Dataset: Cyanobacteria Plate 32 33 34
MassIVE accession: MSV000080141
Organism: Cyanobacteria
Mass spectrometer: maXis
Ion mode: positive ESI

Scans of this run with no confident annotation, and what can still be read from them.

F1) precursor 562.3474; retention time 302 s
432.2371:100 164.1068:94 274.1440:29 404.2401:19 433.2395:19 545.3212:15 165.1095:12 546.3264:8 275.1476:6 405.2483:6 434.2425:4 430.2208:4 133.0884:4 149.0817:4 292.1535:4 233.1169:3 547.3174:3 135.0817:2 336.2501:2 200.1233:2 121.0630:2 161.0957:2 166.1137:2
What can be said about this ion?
Tentative composition C30H48N3O7+. Another ion of the same compound would help confirm this. Estimated probability 0.69.
Peaks: 164.1068 C10H14NO+; 274.1440 C16H20NO3+; 430.2208 C24H32NO6+; 432.2371 C24H34NO6+; 545.3212 C30H45N2O7+

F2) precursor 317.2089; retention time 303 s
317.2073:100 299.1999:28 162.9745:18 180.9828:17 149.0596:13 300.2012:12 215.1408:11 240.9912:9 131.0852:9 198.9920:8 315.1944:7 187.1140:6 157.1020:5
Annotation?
Tentative composition C18H30NaO3+. A better scan would help confirm this.

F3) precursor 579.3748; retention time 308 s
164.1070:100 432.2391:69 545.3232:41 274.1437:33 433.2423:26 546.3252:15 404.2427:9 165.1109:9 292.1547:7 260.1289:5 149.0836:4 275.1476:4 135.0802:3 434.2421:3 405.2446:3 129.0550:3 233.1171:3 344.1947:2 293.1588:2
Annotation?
Tentative composition C30H51N4O7+. Estimated probability 0.51.
Peaks: 164.1070 C10H14NO+; 260.1289 C15H18NO3+; 274.1437 C16H20NO3+; 292.1547 C16H22NO4+; 404.2427 C23H34NO5+; 432.2391 C24H34NO6+

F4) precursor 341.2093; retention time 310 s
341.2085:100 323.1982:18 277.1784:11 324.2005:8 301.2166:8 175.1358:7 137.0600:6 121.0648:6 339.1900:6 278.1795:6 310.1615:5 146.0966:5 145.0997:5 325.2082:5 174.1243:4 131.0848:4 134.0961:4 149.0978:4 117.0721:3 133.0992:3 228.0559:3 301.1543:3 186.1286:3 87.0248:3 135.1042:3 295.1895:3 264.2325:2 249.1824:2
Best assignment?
Tentative composition C20H30NaO3+.

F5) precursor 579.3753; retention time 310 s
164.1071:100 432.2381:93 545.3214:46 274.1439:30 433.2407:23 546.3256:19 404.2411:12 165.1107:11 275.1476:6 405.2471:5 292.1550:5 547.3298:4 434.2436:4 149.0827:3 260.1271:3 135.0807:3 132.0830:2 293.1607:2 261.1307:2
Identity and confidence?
Tentative composition C30H51N4O7+. Estimated probability 0.51.
Peaks: 164.1071 C10H14NO+; 274.1439 C16H20NO3+; 292.1550 C16H22NO4+; 432.2381 C24H34NO6+

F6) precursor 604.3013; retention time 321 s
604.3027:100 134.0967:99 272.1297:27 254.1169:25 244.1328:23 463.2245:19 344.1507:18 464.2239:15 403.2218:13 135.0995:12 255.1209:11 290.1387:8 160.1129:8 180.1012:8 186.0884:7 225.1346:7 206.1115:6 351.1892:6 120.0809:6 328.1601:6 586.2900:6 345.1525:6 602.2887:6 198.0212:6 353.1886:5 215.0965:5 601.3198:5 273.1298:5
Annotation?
Tentative formulas, best first: C34H42N3O7+ (score 0.15, explains 93%). Fragments with one fitting formula: 160.1129 C11H14N+, 134.0967 C9H12N+, 120.0809 C8H10N+.

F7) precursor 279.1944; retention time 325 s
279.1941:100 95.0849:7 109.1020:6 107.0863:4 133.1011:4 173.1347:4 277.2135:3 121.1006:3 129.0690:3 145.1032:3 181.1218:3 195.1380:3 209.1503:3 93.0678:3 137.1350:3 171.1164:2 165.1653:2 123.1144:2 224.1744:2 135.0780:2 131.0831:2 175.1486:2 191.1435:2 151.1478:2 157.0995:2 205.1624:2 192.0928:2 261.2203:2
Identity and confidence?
Tentative composition C17H27O3+.

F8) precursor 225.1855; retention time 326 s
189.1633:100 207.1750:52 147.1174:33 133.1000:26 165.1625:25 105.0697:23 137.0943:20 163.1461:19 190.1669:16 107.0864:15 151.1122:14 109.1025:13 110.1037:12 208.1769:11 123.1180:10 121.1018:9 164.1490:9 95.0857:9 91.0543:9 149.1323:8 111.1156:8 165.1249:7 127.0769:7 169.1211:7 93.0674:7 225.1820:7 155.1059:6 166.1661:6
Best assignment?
C14H25O2+; most likely C14H24O2 as [M+H]+. No structure assigned. Estimated probability 0.79.
Peaks: 91.0543 C7H7+; 95.0857 C7H11+; 105.0697 C8H9+; 107.0864 C8H11+; 121.1018 C9H13+; 147.1174 C11H15+; 149.1323 C11H17+; 151.1122 C10H15O+; 155.1059 C9H15O2+; 169.1211 C10H17O2+; 189.1633 C14H21+; 207.1750 C14H23O+

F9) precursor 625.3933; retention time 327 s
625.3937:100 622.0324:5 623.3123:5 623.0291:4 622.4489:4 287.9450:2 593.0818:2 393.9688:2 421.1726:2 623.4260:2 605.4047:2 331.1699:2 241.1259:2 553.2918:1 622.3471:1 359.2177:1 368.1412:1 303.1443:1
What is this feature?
Tentative composition C34H57O10+. This spectrum alone may not be enough to confirm it.

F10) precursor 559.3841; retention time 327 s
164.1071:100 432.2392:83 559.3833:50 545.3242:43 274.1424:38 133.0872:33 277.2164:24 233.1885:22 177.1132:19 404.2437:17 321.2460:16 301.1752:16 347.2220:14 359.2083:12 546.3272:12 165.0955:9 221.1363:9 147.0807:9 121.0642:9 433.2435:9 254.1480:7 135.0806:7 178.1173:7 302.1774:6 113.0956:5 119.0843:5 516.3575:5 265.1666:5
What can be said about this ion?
The ion is C30H55O9+. Another ion of the same compound would help confirm this.

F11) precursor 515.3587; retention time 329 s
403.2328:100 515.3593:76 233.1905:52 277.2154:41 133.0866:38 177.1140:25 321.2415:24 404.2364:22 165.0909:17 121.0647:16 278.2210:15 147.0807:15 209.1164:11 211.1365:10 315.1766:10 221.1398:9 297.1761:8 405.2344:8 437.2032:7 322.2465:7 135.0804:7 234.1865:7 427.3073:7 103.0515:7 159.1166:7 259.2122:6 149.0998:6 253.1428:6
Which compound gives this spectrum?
[M+H]+ of C28H50O8; best candidate, uncertain: CC(C)(C)CC(C)(C)c1ccc(OCCOCCOCCOCCOCCOCCOCCO)cc1. Class: Benzene and substituted derivatives. Estimated probability 0.62.
Ranked candidates for C28H50O8 [M+H]+: CC(C)(C)CC(C)(C)c1ccc(OCCOCCOCCOCCOCCOCCOCCO)cc1: 0.62; none of these: 0.38
Peaks: 121.0647 C8H9O+; 135.0804 C9H11O+; 147.0807 C10H11O+; 159.1166 C12H15+; 165.0909 C10H13O2+; 209.1164 C12H17O3+; 233.1905 C16H25O+; 253.1428 C14H21O4+; 277.2154 C18H29O2+; 321.2415 C20H33O3+; 403.2328 C20H35O8+; 427.3073 C24H43O6+; 515.3593 precursor

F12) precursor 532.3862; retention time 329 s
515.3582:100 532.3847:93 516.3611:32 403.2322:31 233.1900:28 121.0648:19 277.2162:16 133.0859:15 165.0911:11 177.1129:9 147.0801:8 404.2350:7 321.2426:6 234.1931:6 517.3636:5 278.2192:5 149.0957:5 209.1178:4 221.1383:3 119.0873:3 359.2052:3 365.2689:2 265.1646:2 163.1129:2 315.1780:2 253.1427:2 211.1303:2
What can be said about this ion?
Likely CC(C)(C)CC(C)(C)c1ccc(OCCOCCOCCOCCOCCOCCOCCO)cc1 (C28H50O8, [M+NH4]+). Class: Benzene and substituted derivatives. Estimated probability 0.75.
Ranked candidates for C28H50O8 [M+NH4]+: CC(C)(C)CC(C)(C)c1ccc(OCCOCCOCCOCCOCCOCCOCCO)cc1: 0.75; CCCCCC(C)(C)c1ccc(OCCOCCOCCOCCOCCOCCOCCO)cc1: 0.04; none of these: 0.21
Peaks: 121.0648 C8H9O+; 147.0801 C10H11O+; 149.0957 C10H13O+; 165.0911 C10H13O2+; 209.1178 C12H17O3+; 233.1900 C16H25O+ (piece *CCOc1ccc(C(C)(C)CC(C)(C)C)cc1); 277.2162 C18H29O2+ (piece *CCOCCOc1ccc(C(C)(C)CC(C)(C)C)cc1); 403.2322 C20H35O8+ (piece *c1ccc(OCCOCCOCCOCCOCCOCCOCCO)cc1); 515.3582 C28H51O8+; 532.3847 precursor

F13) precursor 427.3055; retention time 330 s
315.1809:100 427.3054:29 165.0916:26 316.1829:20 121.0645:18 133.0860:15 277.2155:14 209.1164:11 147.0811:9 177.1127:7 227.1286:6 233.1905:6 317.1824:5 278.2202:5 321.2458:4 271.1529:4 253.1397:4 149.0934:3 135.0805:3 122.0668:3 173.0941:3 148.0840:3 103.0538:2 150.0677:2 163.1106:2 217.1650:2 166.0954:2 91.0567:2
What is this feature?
Likely CC(C)(C)CC(C)(C)c1ccc(OCCOCCOCCOCCOCCO)cc1 (C24H42O6, [M+H]+). Class: Benzene and substituted derivatives. Estimated probability 0.72.
Ranked candidates for C24H42O6 [M+H]+: CC(C)(C)CC(C)(C)c1ccc(OCCOCCOCCOCCOCCO)cc1: 0.72; none of these: 0.28
Peaks: 121.0645 C8H9O+; 147.0811 C10H11O+; 165.0916 C10H13O2+; 209.1164 C12H17O3+; 227.1286 C12H19O4+; 233.1905 C16H25O+ (piece *CCOc1ccc(C(C)(C)CC(C)(C)C)cc1); 271.1529 C14H23O5+; 277.2155 C18H29O2+ (piece *CCOCCOc1ccc(C(C)(C)CC(C)(C)C)cc1); 315.1809 C16H27O6+ (piece *c1ccc(OCCOCCOCCOCCOCCO)cc1); 427.3054 precursor

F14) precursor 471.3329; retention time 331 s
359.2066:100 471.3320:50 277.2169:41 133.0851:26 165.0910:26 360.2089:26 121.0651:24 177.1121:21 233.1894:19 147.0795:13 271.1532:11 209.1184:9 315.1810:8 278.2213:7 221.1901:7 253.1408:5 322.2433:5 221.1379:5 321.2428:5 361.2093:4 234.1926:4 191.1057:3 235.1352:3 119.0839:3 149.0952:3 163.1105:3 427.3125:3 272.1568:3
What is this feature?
[M+H]+ of C26H46O7; best candidate, uncertain: CC(C)(C)CC(C)(C)c1ccc(OCCOCCOCCOCCOCCOCCO)cc1. Class: Benzene and substituted derivatives. Estimated probability 0.60.
Ranked candidates for C26H46O7 [M+H]+: CC(C)(C)CC(C)(C)c1ccc(OCCOCCOCCOCCOCCOCCO)cc1: 0.60; none of these: 0.40
Peaks: 121.0651 C8H9O+; 147.0795 C10H11O+; 165.0910 C10H13O2+; 209.1184 C12H17O3+; 221.1901 C15H25O+; 233.1894 C16H25O+; 271.1532 C14H23O5+; 277.2169 C18H29O2+; 315.1810 C16H27O6+; 321.2428 C20H33O3+; 359.2066 C18H31O7+; 471.3320 precursor

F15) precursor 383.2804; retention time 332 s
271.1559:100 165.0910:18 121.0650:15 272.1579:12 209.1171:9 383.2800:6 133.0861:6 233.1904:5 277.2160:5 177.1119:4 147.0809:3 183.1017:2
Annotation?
The ion is C22H39O5+.

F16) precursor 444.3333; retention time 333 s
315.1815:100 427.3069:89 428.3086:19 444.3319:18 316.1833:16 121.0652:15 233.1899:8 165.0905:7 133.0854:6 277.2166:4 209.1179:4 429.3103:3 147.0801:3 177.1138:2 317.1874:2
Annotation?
Likely CC(C)(C)CC(C)(C)c1ccc(OCCOCCOCCOCCOCCO)cc1 (C24H42O6, [M+NH4]+). Class: Benzene and substituted derivatives. Estimated probability 0.75.
Ranked candidates for C24H42O6 [M+NH4]+: CC(C)(C)CC(C)(C)c1ccc(OCCOCCOCCOCCOCCO)cc1: 0.75; CCCCCC(C)(C)c1ccc(OCCOCCOCCOCCOCCO)cc1: 0.05; none of these: 0.20
Peaks: 121.0652 C8H9O+; 165.0905 C10H13O2+; 209.1179 C12H17O3+; 233.1899 C16H25O+ (piece *CCOc1ccc(C(C)(C)CC(C)(C)C)cc1); 315.1815 C16H27O6+ (piece *c1ccc(OCCOCCOCCOCCOCCO)cc1); 427.3069 C24H43O6+; 444.3319 precursor

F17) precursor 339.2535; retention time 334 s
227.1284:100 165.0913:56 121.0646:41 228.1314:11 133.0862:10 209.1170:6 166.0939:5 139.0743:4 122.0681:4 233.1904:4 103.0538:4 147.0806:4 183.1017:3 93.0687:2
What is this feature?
[M+H]+ of C20H34O4; best candidate, uncertain: CC(C)(C)CC(C)(C)c1ccc(OCCOCCOCCO)cc1. Estimated probability 0.67.
Ranked candidates for C20H34O4 [M+H]+: CC(C)(C)CC(C)(C)c1ccc(OCCOCCOCCO)cc1: 0.67; CCCCCC(C)(C)c1ccc(OCCOCCOCCO)cc1: 0.03; none of these: 0.30
Peaks: 121.0646 C8H9O+; 139.0743 C8H11O2+; 165.0913 C10H13O2+; 209.1170 C12H17O3+; 227.1284 C12H19O4+

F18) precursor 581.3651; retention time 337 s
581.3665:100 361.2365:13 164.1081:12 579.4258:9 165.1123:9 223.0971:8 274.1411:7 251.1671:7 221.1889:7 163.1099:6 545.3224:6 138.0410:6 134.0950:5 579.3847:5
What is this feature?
Tentative composition C30H54NaO9+. Another ion of the same compound would help confirm this.

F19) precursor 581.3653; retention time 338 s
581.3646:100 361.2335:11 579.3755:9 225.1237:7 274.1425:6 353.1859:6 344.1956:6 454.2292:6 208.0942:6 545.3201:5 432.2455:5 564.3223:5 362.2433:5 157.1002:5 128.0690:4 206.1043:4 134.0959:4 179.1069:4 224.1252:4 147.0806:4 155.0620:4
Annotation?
Tentative composition C30H54NaO9+. Another ion of the same compound would help confirm this. Estimated probability 0.65.
Peaks: 147.0806 C10H11O+; 157.1002 C12H13+; 179.1069 C11H15O2+; 361.2335 C20H34NaO4+; 581.3646 precursor
